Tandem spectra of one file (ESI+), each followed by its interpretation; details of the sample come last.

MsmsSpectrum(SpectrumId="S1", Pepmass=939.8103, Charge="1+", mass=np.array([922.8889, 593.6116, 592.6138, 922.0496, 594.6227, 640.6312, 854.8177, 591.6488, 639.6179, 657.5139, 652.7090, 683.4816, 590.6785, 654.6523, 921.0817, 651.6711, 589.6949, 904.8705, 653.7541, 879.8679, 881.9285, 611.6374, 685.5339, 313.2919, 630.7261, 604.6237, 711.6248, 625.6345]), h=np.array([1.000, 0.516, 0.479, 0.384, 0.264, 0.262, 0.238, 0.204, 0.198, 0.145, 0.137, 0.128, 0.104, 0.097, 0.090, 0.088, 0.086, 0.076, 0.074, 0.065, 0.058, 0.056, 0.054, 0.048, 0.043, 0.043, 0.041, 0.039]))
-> Ion formula probably C59H107N2O6+. Another ion of the same compound would help confirm this. Eluted at 4237 s.

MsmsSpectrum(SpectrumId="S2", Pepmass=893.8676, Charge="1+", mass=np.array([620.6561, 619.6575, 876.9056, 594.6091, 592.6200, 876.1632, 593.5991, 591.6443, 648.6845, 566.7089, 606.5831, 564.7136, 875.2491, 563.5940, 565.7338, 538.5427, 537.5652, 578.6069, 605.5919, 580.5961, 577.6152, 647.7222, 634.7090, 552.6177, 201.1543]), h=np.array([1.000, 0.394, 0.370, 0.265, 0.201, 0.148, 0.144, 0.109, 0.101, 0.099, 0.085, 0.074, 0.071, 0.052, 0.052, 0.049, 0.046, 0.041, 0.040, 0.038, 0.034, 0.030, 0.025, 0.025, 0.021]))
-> Ion formula probably C57H114NO5+. The selected precursor is its M+1 isotope peak. Eluted at 4413 s.

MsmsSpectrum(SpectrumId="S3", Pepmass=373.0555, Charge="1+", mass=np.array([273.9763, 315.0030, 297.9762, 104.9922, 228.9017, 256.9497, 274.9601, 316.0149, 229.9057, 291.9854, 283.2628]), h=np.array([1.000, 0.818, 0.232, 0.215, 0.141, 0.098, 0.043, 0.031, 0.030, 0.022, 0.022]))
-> Reads as inorganic or metal-containing ion. Eluted at 4807 s.

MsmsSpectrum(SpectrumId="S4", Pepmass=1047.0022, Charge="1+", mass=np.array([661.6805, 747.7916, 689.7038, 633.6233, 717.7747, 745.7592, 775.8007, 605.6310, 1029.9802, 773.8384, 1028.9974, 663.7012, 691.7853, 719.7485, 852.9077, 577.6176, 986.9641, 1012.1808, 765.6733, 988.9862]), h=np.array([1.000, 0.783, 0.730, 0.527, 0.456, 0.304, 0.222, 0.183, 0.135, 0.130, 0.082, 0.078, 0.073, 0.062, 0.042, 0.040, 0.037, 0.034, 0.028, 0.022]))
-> Ion formula probably C67H132NO6+. Eluted at 4532 s.

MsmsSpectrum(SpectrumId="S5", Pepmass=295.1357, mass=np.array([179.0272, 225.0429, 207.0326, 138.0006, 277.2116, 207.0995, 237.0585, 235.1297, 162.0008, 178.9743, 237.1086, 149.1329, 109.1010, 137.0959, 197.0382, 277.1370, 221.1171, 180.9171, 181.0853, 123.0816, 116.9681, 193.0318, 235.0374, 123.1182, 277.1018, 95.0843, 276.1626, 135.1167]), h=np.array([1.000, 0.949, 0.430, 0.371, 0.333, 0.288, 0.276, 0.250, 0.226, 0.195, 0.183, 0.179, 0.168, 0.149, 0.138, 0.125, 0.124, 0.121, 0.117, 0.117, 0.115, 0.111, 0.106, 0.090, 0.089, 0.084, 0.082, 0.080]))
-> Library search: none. No confident formula. By mass alone: 149.1329 C11H17+, 135.1167 C10H15+, 109.1010 C8H13+. Eluted at 4804 s.

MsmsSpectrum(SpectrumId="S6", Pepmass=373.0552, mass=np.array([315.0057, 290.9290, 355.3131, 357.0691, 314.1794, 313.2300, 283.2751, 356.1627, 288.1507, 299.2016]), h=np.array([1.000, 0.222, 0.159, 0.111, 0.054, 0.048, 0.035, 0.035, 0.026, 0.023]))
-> Reads as inorganic or metal-containing ion. This scan alone may not settle the call. Eluted at 4903 s.

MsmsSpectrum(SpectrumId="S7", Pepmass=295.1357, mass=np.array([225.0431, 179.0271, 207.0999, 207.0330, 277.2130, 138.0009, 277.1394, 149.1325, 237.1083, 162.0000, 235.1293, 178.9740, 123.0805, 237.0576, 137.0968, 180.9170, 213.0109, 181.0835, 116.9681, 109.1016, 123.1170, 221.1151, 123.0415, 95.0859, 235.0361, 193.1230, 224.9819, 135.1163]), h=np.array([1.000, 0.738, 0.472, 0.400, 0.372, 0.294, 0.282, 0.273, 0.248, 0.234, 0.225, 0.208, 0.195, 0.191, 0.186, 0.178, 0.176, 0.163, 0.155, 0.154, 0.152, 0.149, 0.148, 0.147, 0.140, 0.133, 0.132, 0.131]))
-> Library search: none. No confident formula. By mass alone: 149.1325 C11H17+, 137.0968 C9H13O+, 135.1163 C10H15+, 123.1170 C9H15+, 123.0805 C8H11O+, 109.1016 C8H13+, 95.0859 C7H11+. Eluted at 5284 s.

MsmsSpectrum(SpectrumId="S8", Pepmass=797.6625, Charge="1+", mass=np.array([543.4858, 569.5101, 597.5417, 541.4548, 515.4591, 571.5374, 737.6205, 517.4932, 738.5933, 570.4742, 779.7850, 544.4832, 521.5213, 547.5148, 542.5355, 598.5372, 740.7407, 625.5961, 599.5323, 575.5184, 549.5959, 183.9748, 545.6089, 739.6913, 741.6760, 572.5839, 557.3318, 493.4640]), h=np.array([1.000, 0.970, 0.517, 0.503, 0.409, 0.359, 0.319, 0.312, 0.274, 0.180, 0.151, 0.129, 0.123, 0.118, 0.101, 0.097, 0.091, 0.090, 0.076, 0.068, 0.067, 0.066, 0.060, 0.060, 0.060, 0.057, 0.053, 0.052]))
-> Ion formula probably C49H90NaO6+. This scan alone may not settle the call. Eluted at 4133 s.

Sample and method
Organism or sample type: Homo sapiens
Mass spectrometer: LTQ Orbitrap Velos
This injection: time: 12 hours; treatment: MERS-CoV expressing RFP infection; method: lipidomics, positive mode; material: Calu-3 2B4 cells
Data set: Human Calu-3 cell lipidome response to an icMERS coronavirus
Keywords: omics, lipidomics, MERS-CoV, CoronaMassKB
